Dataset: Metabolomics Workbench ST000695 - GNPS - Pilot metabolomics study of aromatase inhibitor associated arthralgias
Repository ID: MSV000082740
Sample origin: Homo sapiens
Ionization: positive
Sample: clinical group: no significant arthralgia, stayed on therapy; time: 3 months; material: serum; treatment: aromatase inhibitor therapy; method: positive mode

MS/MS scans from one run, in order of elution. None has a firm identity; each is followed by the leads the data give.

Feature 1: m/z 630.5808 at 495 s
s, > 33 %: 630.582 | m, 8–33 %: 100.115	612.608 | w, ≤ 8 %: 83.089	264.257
Ion formula probably C39H77NNaO3+. This ion alone may not settle the call.

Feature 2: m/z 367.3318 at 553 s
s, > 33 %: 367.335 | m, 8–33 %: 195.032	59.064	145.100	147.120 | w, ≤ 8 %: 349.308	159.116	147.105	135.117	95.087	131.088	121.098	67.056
Ion formula probably C27H43+. This scan alone may not settle the call.

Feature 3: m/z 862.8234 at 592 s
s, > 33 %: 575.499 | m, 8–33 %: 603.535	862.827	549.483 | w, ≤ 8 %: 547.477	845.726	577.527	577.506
Ion formula probably C55H108NO5+. This scan alone may not settle the call. Much of the strong signal is not assigned to this ion.

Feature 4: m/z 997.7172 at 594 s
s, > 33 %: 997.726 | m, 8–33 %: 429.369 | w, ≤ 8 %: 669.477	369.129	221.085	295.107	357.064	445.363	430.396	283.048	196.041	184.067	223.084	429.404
Ion formula probably C65H98NaO6+.
Assigned peaks: 429.369 = C27H50NaO2+; 445.363 = C27H50NaO3+; 997.726 = C65H98NaO6+ precursor

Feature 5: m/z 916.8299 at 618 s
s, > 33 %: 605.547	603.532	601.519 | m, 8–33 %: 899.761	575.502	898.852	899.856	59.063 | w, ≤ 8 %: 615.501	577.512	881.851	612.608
Ion C58H110NO6+, likely [M+NH4]+ of C58H106O6; structure open. (p = 0.88).
Assigned peaks: 575.502 = C37H67O4+; 601.519 = C39H69O4+; 603.532 = C39H71O4+; 605.547 = C39H73O4+

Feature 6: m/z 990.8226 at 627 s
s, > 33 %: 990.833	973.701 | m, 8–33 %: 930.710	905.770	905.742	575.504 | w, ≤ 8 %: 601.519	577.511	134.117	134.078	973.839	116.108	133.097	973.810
By mass alone: 134.117 C6H16NO2+, 133.097 C5H13N2O2+, 116.108 C6H14NO+.

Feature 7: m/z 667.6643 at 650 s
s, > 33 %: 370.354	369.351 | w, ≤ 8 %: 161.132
Formula candidates: C42H87N2O3+ 0.22.

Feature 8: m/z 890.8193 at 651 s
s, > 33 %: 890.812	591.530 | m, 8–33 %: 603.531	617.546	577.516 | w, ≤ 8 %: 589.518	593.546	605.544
Ion formula probably C56H108NO6+. This scan alone may not settle the call.
